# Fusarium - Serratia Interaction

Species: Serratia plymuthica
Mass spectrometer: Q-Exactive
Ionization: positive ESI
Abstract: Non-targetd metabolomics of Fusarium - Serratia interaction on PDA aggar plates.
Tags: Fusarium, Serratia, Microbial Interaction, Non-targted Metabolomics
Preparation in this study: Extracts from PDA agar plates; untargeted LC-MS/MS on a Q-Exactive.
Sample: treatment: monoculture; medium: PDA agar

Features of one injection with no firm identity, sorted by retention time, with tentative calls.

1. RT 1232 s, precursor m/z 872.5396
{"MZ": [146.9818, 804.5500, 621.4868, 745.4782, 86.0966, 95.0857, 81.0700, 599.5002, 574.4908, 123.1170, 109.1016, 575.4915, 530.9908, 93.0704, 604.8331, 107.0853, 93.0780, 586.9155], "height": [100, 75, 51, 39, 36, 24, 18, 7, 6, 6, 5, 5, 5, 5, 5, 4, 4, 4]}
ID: By mass alone: 123.1170 C9H15+, 109.1016 C8H13+, 95.0857 C7H11+, 86.0966 C5H12N+, 81.0700 C6H9+. Possible markers: 86.0966 (leucine or isoleucine immonium). No confident formula. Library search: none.

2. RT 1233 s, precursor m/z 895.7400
{"MZ": [895.7351, 613.4819, 81.0700, 293.2086, 95.0855, 600.5049, 319.2249, 109.1010, 93.0701, 79.0544, 135.1172, 599.5043, 639.4955, 121.1014, 598.4923, 107.0856, 83.0856, 149.1329], "height": [100, 20, 16, 15, 13, 13, 12, 11, 8, 7, 7, 7, 6, 6, 5, 5, 5, 3], "assignment": ["precursor", "", "C6H9+", "C16H30NaO3+", "C7H11+", "", "C18H32NaO3+", "C8H13+", "C7H9+", "C6H7+", "C10H15+", "", "C39H68NaO5+", "C9H13+", "C37H67NaO4+•", "C8H11+", "C6H11+", "C11H17+"]}
ID: Ion formula probably C55H100NaO7+.

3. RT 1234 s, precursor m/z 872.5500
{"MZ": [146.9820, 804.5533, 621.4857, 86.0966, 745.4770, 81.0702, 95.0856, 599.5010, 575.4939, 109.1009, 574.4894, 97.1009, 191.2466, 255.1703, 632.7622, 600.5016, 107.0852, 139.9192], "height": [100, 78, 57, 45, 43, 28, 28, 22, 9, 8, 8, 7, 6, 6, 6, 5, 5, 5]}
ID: By mass alone: 109.1009 C8H13+, 107.0852 C8H11+, 97.1009 C7H13+, 95.0856 C7H11+, 86.0966 C5H12N+, 81.0702 C6H9+. Possible markers: 86.0966 (leucine or isoleucine immonium). No confident formula. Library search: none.

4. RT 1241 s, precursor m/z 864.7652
{"MZ": [591.4985, 577.5181, 95.0856, 81.0701, 109.1012, 565.4828, 83.0857, 575.5024, 135.1167, 123.1173, 121.1013, 97.1013, 107.0856, 217.1951, 93.0698, 111.1170, 79.0544, 547.4743], "height": [100, 80, 57, 46, 38, 37, 20, 16, 15, 15, 14, 11, 9, 8, 8, 8, 8, 8], "assignment": ["C37H67O5+", "C37H69O4+", "C7H11+", "C6H9+", "C8H13+", "C35H65O5+", "C6H11+", "C37H67O4+", "C10H15+", "C9H15+", "C9H13+", "C7H13+", "C8H11+", "C16H25+", "C7H9+", "C8H15+", "C6H7+", "C35H63O4+"]}
ID: Ion formula probably C53H102NO7+.

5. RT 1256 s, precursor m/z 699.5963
{"MZ": [105.0006, 85.1015, 97.1014, 429.3026, 83.0857, 111.1169, 77.0059, 107.0162, 123.0112, 89.0057], "height": [100, 24, 13, 10, 9, 7, 6, 4, 3, 2], "assignment": ["C3H5O2S+", "C6H13+", "C7H13+", "C24H45O4S+", "C6H11+", "C8H15+", "C2H5OS+", "C3H7O2S+", "", ""]}
ID: Ion formula probably C42H83O5S+.
Chance of each structure for C42H82O5S [M+H]+: octadecyl 3-(3-octadecoxy-3-oxopropyl)sulfinylpropanoate, CCCCCCCCCCCCCCCCCCOC(=O)CCS(=O)CCC(=O)OCCCCCCCCCCCCCCCCCC 0.23; CC(C)CCCCCCCCCCCCCCCOC(=O)CC[S+]([O-])CCC(=O)OCCCCCCCCCCCCCCCC(C)C (in silico) 0.03; other 0.74

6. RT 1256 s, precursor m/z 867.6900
{"MZ": [293.2091, 95.0856, 611.4617, 81.0700, 576.5081, 578.5241, 587.4664, 575.5056, 109.1014, 577.5192, 97.1012, 83.0858, 123.1171, 135.1170, 550.4928, 265.1783, 137.1328, 121.1016], "height": [100, 95, 67, 64, 62, 61, 42, 35, 34, 31, 16, 15, 15, 14, 12, 10, 9, 9], "assignment": ["", "C7H11+", "C34H68KO6+", "C6H9+", "", "", "C37H63O5+", "C37H67O4+", "C8H13+", "C37H69O4+", "C7H13+", "C6H11+", "C9H15+", "C10H15+", "", "", "C10H17+", "C9H13+"]}
ID: Ion formula probably C53H96KO6+. Another ion of the same compound would help confirm this.

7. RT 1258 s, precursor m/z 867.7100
{"MZ": [867.7040, 293.2088, 95.0855, 578.5224, 576.5064, 81.0702, 611.4655, 577.5204, 109.1014, 575.5054, 83.0856, 587.4661, 550.4919, 121.1010, 123.1170, 97.1014, 85.1015, 552.5038], "height": [100, 21, 19, 18, 18, 18, 17, 12, 10, 9, 9, 7, 7, 7, 4, 4, 3, 3], "assignment": ["precursor", "C16H30NaO3+", "C7H11+", "", "", "C6H9+", "C37H64NaO5+", "", "C8H13+", "C37H67O4+", "C6H11+", "", "", "C9H13+", "C9H15+", "C7H13+", "C6H13+", ""]}
ID: Ion formula probably C53H96NaO7+.

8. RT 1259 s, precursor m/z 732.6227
{"MZ": [120.9955, 102.9849, 193.0159, 211.0281, 111.1167, 85.1013, 97.1014, 384.0558, 396.1147, 261.1789, 253.2908, 76.9379, 272.1416], "height": [100, 27, 19, 9, 5, 4, 3, 3, 3, 2, 2, 2, 2], "assignment": ["C3H5O3S+", "C3H3O2S+", "", "C6H11O6S+", "C8H15+", "C6H13+", "", "", "", "", "", "", ""]}
ID: Ion formula probably C42H86NO6S+.
Chance of each structure for C42H82O6S [M+NH4]+: octadecyl 3-(3-octadecoxy-3-oxopropyl)sulfonylpropanoate, CCCCCCCCCCCCCCCCCCOC(=O)CCS(=O)(=O)CCC(=O)OCCCCCCCCCCCCCCCCCC 0.14; other 0.86

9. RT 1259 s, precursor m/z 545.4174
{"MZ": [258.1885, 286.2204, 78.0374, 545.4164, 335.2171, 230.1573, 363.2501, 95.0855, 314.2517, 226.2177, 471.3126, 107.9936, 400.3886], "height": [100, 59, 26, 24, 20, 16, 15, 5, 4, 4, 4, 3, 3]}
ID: By mass alone: 95.0855 C7H11+. Tentative formulas, best first: C30H61N2O2S2+ (92% of fragment height). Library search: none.

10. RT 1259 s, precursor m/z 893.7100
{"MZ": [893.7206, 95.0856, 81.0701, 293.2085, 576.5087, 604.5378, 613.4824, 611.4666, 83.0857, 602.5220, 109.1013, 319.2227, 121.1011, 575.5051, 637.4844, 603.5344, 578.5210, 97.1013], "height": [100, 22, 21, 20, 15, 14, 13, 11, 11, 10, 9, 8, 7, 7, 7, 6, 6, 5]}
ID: By mass alone: 121.1011 C9H13+, 109.1013 C8H13+, 97.1013 C7H13+, 95.0856 C7H11+, 83.0857 C6H11+, 81.0701 C6H9+. No confident formula. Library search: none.

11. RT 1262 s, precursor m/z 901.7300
{"MZ": [901.7263, 621.4871, 81.0701, 95.0857, 109.1014, 599.5005, 626.7670, 678.8375, 512.5097, 550.3237, 263.2363, 121.1010, 82.0833, 133.1013, 93.0696, 107.0851, 364.3280, 151.1429], "height": [100, 21, 13, 11, 6, 5, 3, 3, 3, 3, 3, 3, 3, 3, 3, 3, 3, 3], "assignment": ["precursor", "", "C6H9+", "C7H11+", "C8H13+", "", "", "", "", "C32H47NaO6+•", "", "C9H13+", "", "C10H13+", "C7H9+", "C8H11+", "", ""]}
ID: Ion formula probably C57H98NaO6+.

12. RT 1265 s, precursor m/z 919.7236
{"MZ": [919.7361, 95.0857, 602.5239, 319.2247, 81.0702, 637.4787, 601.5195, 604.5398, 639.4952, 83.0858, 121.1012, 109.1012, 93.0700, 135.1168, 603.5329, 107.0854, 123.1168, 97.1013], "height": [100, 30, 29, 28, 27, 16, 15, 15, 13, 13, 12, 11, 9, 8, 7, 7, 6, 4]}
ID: By mass alone: 135.1168 C10H15+, 123.1168 C9H15+, 121.1012 C9H13+, 109.1012 C8H13+, 107.0854 C8H11+, 97.1013 C7H13+, 95.0857 C7H11+, 93.0700 C7H9+, 83.0858 C6H11+, 81.0702 C6H9+. No confident formula. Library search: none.

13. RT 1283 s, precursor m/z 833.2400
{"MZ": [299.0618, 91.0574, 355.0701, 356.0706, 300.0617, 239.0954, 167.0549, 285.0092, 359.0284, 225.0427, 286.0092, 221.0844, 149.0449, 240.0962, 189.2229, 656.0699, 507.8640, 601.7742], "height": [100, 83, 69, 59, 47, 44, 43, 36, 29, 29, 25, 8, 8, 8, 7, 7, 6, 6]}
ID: Likely siloxane background ion.

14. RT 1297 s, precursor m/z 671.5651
{"MZ": [105.0006, 85.1014, 97.1013, 123.0112, 83.0858, 77.0058, 111.1171, 89.0061, 429.3073, 443.3240, 401.2744, 107.0159, 573.8924, 201.8127], "height": [100, 22, 10, 9, 9, 8, 8, 6, 4, 3, 2, 2, 2, 2], "assignment": ["C3H5O2S+", "C6H13+", "C7H13+", "C3H7O3S+", "C6H11+", "C2H5OS+", "C8H15+", "C3H5OS+", "", "", "", "", "", ""]}
ID: Ion formula probably C40H79O5S+.

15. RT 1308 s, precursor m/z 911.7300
{"MZ": [911.7328, 629.4737, 335.2204, 95.0857, 81.0701, 655.4899, 309.2043, 850.0928, 97.1016, 658.8527, 206.1772, 77.0553, 217.1745, 83.0858, 116.0170], "height": [100, 15, 13, 13, 12, 10, 8, 3, 3, 3, 2, 2, 2, 2, 2], "assignment": ["precursor", "C34H65N2O8+", "C20H31O4+", "C7H11+", "C6H9+", "C36H67N2O8+", "C13H29N2O6+", "", "C7H13+", "", "C13H22N2+•", "", "", "C6H11+", ""]}
ID: Ion formula probably C52H99N2O10+.

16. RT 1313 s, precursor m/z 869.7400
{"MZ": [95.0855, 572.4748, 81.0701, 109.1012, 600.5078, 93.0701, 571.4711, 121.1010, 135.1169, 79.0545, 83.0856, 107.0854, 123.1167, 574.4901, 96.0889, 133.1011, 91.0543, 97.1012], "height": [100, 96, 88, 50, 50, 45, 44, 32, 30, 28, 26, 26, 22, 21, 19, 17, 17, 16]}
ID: Ion formula probably C55H98NO6+.

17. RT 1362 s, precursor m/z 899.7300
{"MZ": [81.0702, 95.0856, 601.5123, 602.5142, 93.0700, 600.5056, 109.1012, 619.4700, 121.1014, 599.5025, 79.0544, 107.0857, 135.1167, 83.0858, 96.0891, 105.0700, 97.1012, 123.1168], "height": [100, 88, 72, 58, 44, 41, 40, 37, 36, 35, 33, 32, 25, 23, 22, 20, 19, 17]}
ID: By mass alone: 135.1167 C10H15+, 123.1168 C9H15+, 121.1014 C9H13+, 109.1012 C8H13+, 107.0857 C8H11+, 105.0700 C8H9+, 97.1012 C7H13+, 95.0856 C7H11+, 93.0700 C7H9+, 83.0858 C6H11+, 81.0702 C6H9+, 79.0544 C6H7+. No confident formula. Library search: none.

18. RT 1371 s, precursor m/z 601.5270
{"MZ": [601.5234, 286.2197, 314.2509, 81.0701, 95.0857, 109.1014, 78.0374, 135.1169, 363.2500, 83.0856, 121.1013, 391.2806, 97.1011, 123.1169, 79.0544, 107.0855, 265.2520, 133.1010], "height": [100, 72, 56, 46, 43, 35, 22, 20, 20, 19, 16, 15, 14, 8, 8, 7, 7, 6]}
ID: By mass alone: 135.1169 C10H15+, 133.1010 C10H13+, 123.1169 C9H15+, 121.1013 C9H13+, 109.1014 C8H13+, 107.0855 C8H11+, 97.1011 C7H13+, 95.0857 C7H11+, 83.0856 C6H11+, 81.0701 C6H9+, 79.0544 C6H7+. No confident formula. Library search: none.

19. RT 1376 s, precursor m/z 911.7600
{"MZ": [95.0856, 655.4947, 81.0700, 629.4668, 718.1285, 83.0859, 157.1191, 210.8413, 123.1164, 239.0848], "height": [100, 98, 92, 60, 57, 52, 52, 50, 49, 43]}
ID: Ion formula probably C57H100NO7+. What was isolated is the M+1 isotope of that ion.

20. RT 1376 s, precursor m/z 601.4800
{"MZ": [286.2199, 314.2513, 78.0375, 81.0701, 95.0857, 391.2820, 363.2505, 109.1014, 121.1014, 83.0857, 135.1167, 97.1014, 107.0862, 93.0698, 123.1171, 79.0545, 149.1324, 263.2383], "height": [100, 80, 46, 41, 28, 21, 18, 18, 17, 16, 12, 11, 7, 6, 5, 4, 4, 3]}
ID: By mass alone: 135.1167 C10H15+, 123.1171 C9H15+, 121.1014 C9H13+, 109.1014 C8H13+, 107.0862 C8H11+, 97.1014 C7H13+, 95.0857 C7H11+, 93.0698 C7H9+, 83.0857 C6H11+, 81.0701 C6H9+. Tentative formulas, best first: C34H69N2O2S2+ (100% of fragment height). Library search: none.
